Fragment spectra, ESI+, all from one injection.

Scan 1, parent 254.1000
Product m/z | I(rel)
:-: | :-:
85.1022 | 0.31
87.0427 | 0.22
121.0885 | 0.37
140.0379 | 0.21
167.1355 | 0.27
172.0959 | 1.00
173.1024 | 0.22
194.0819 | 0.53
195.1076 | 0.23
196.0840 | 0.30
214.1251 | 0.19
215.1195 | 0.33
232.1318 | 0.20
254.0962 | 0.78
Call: Small ions: 173.1024 C6H13N4O2+, 85.1022 C6H13+. RT 433 s.

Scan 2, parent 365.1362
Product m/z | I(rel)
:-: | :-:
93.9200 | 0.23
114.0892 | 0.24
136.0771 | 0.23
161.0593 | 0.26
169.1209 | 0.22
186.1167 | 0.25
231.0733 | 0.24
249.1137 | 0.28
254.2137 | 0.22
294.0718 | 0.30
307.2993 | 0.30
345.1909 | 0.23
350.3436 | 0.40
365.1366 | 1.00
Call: Small ions: 136.0771 C8H10NO+. RT 377 s.

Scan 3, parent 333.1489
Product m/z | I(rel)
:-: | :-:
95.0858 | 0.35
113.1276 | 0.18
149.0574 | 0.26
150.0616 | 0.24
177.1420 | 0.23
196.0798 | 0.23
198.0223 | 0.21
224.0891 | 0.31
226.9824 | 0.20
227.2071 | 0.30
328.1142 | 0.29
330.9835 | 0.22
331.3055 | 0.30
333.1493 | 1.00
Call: Tentative composition C20H22NaO3+. Another ion of the same compound would help confirm this. Some main peaks are unassigned, so the spectrum may be mixed. RT 483 s.

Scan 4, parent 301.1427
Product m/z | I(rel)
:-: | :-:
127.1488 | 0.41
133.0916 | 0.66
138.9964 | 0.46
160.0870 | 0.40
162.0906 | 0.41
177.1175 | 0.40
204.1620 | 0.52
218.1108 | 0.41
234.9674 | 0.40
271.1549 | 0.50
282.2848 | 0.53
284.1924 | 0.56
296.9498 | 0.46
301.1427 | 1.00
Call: Small ions: 127.1488 C9H19+. RT 401 s.

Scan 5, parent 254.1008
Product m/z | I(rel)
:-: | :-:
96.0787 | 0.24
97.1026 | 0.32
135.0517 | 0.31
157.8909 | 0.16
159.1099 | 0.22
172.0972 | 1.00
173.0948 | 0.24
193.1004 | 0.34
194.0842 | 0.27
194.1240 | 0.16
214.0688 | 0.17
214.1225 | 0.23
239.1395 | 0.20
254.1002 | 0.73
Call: Tentative composition C10H17NNaO5+. A better scan would help confirm this. RT 474 s.

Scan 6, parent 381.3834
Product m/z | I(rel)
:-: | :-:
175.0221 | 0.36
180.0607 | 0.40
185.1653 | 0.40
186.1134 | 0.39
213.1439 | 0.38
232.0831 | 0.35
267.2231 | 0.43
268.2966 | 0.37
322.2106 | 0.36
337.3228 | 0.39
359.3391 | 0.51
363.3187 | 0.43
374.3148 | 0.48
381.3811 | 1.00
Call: Unknown. RT 443 s.

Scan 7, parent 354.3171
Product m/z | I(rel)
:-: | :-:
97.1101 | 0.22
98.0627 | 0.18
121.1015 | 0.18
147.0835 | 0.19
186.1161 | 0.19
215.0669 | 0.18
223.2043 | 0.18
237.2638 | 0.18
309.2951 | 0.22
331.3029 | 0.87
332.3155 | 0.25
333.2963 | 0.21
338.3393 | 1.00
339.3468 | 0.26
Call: Losses from the precursor: CH3NO to 309.2951. Small ions: 121.1015 C9H13+. RT 441 s.

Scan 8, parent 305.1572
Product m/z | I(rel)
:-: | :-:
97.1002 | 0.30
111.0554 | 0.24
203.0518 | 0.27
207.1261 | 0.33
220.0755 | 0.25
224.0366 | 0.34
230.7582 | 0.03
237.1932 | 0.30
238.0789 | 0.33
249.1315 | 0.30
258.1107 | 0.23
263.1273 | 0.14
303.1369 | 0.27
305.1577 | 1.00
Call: Small ions: 111.0554 C5H7N2O+, 97.1002 C7H13+. RT 497 s.

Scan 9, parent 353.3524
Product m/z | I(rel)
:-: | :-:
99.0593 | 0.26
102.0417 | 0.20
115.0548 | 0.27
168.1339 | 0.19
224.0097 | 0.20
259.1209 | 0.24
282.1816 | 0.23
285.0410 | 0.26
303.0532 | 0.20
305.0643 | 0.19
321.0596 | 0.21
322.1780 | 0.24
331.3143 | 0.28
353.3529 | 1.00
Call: Small ions: 115.0548 C9H7+. RT 373 s.

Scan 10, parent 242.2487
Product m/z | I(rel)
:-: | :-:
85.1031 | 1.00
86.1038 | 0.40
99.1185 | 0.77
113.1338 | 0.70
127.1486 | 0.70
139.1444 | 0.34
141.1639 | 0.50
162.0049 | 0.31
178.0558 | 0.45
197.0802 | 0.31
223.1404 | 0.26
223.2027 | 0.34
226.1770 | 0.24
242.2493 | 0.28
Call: Tentative composition C15H32NO+. Some main peaks are unassigned, so the spectrum may be mixed. RT 415 s.

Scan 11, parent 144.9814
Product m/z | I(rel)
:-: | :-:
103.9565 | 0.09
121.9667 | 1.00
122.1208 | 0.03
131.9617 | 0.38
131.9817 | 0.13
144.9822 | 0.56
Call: Likely inorganic or metal-containing ion. Estimated probability 0.80. RT 501 s.

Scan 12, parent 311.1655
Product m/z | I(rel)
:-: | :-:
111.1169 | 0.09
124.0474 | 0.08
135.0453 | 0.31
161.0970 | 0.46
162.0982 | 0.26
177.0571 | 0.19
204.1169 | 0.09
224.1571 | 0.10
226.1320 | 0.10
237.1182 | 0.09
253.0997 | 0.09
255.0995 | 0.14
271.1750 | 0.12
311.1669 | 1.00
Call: Tentatively Avobenzone, COc1ccc(C(=O)CC(=O)c2ccc(C(C)(C)C)cc2)cc1 (C20H22O3, [M+H]+). RT 478 s.

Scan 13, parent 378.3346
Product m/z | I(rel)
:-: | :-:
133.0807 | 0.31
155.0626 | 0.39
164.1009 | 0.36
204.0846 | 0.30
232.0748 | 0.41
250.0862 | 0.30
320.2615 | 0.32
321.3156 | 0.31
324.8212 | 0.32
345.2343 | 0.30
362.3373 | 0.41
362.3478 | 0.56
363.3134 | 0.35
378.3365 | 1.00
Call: Tentative composition C22H45NNaO2+. Another ion of the same compound would help confirm this. Some main peaks are unassigned, so the spectrum may be mixed. RT 438 s.

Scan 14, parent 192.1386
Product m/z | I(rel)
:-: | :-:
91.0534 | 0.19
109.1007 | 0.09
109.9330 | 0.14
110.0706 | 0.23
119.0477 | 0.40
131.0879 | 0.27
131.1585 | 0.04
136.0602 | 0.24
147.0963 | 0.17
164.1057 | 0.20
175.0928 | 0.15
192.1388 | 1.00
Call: Tentative composition C12H18NO+. RT 499 s.

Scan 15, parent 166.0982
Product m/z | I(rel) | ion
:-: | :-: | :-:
124.0871 | 0.56 | C6H10N3+ loss of C2H2O
125.0864 | 0.21 | 
139.0504 | 0.12 | 
148.0851 | 0.11 | 
166.0984 | 1.00 | C8H12N3O+ (precursor)
Call: Ion C8H12N3O+, likely [M+H]+ of C8H11N3O; structure open. Estimated probability 0.89. RT 476 s.
Candidates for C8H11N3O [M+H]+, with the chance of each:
  CC(=O)Nc1ccc(C)c(N)n1 (in silico): 7%
  CC(=O)Nc1cc(C)cc(N)n1 (in silico): 5%
  CC(=O)Nc1nc(N)ccc1C (in silico): 5%
  not listed: 83%

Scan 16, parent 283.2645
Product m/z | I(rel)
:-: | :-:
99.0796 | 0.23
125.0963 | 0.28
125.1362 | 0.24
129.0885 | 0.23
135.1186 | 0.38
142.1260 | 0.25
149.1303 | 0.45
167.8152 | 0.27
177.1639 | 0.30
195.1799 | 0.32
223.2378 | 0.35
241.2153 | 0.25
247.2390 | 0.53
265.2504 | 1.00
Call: Unassigned. RT 402 s.

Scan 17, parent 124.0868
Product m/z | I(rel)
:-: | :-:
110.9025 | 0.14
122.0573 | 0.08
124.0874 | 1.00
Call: The ion is C6H10N3+. A better scan would help confirm this. RT 380 s.

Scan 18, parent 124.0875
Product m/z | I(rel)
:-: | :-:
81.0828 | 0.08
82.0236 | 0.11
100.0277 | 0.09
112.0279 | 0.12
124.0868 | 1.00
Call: Tentative composition C6H10N3+. Possibly formed in the source. RT 375 s.

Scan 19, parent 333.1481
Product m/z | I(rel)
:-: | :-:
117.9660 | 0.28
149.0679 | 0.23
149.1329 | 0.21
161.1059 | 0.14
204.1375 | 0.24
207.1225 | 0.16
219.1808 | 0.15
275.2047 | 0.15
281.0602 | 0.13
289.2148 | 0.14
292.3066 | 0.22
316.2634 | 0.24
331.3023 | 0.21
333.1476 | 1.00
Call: The ion is C20H22NaO3+. Another ion of the same compound would help confirm this. Some main peaks are unassigned, so the spectrum may be mixed. RT 486 s.

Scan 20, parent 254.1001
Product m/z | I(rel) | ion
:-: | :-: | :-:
87.0440 | 0.18 | C4H7O2+
167.1306 | 0.11 | 
170.0944 | 0.09 | 
172.0961 | 1.00 | 
175.1199 | 0.10 | 
194.0753 | 0.13 | 
195.1389 | 0.12 | 
196.0899 | 0.16 | 
203.1403 | 0.16 | 
205.1230 | 0.10 | 
214.1441 | 0.12 | 
215.8437 | 0.09 | 
239.1577 | 0.09 | 
254.0990 | 0.58 | C10H17NNaO5+ (precursor)
Call: Ion C10H17NNaO5+, likely [M+Na]+ of C10H17NO5; structure open. Class: Carboxylic acids and derivatives. A better scan would help confirm this. Estimated probability 0.79. RT 472 s.
Candidates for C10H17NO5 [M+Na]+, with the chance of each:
  2-[acetyl(2-acetyloxyethyl)amino]ethyl acetate, CC(=O)OCCN(CCOC(C)=O)C(C)=O: 34%
  (2-acetamido-3-acetyloxybutyl) acetate, CC(=O)NC(COC(C)=O)C(C)OC(C)=O: 3%
  not listed: 63%

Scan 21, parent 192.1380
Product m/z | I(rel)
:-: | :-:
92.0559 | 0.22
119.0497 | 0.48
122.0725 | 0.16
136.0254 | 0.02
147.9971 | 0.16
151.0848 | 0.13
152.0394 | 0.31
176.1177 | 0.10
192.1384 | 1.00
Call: Tentative composition C12H18NO+. RT 500 s.

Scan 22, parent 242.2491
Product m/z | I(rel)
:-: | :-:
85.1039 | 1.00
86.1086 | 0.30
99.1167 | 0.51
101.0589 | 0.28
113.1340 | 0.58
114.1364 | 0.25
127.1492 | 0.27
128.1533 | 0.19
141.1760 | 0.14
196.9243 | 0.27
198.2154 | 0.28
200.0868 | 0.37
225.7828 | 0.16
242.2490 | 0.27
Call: The ion is C15H32NO+. A better scan would help confirm this. RT 413 s.

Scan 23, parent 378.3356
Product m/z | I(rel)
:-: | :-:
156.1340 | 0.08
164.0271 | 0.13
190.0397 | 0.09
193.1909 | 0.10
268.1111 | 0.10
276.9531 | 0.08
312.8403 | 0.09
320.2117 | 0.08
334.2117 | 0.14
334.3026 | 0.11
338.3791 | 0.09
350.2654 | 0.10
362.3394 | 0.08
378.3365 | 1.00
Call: The ion is C22H45NNaO2+. Another ion of the same compound would help confirm this. RT 439 s.

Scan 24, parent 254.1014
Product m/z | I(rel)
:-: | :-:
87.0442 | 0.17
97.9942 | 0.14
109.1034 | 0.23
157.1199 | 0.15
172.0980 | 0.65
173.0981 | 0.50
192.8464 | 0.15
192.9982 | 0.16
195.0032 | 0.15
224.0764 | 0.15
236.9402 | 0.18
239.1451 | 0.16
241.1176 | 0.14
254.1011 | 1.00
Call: Small ions: 87.0442 C4H7O2+. RT 410 s.

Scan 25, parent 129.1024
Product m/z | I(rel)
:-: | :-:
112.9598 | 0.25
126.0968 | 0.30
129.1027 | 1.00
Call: Tentative composition C6H13N2O+. A better scan would help confirm this. RT 438 s.

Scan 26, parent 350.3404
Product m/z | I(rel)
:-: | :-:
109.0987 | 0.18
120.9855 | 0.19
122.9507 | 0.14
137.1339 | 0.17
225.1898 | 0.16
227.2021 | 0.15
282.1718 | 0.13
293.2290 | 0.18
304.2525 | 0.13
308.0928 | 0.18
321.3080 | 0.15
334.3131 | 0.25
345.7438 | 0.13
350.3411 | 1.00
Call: Small ions: 137.1339 C10H17+. RT 451 s.

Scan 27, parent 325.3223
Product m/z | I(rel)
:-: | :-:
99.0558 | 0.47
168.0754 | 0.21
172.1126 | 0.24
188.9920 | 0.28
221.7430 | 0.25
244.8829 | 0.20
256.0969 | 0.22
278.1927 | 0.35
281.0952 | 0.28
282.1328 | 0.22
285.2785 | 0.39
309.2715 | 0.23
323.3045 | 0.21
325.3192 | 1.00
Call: Small ions: 99.0558 C4H7N2O+. RT 473 s.

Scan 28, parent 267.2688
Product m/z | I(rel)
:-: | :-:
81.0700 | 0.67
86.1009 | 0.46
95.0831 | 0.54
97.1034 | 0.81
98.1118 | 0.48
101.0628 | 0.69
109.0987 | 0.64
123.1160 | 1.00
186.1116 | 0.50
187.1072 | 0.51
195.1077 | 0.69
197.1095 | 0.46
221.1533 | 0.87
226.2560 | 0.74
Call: Tentative composition C18H35O+. Some main peaks are unassigned, so the spectrum may be mixed. RT 463 s.

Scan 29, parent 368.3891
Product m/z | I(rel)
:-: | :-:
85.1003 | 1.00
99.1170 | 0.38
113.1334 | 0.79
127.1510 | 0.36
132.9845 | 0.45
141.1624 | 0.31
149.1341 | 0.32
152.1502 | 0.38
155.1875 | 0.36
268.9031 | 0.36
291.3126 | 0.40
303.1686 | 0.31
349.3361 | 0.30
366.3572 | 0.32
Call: Tentative composition C24H50NO+. Some main peaks are unassigned, so the spectrum may be mixed. RT 427 s.

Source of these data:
Instrument: maXis
Run type: blank
Method: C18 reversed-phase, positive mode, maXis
Data set: Skin of the Hadza - C18-LC-MS/MS Positive Polarity
